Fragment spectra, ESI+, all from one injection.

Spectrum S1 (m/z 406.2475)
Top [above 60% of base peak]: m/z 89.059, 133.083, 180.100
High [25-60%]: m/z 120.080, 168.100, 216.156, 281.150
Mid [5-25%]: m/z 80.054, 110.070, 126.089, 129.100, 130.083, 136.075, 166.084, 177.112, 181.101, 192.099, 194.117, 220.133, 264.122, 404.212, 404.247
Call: By mass alone: 120.080 C8H10N+, 89.059 C4H9O2+. Formula: undetermined. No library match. Observed at 3.4 min.

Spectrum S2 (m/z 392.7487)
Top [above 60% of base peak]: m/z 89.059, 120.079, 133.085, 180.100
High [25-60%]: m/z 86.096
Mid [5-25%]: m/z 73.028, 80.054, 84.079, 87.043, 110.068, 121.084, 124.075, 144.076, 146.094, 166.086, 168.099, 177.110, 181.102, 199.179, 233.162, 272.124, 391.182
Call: By mass alone: 124.075 C7H10NO+, 89.059 C4H9O2+, 87.043 C4H7O2+, 86.096 C5H12N+, 84.079 C5H10N+, 73.028 C3H5O2+. Formula: undetermined. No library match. Observed at 3.3 min.

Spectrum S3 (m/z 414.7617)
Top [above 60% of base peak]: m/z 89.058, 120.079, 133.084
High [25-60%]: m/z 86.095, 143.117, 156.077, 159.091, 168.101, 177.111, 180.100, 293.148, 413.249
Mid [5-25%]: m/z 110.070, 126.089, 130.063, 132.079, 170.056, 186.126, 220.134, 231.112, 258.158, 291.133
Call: By mass alone: 120.079 C8H10N+, 89.058 C4H9O2+, 86.095 C5H12N+. Formula: undetermined. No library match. Observed at 3.4 min.

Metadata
Source: Homo sapiens
MS platform: maXis
Run details: method: positive polarity, maXis Q-TOF; material: homogenized human fecal material
Study: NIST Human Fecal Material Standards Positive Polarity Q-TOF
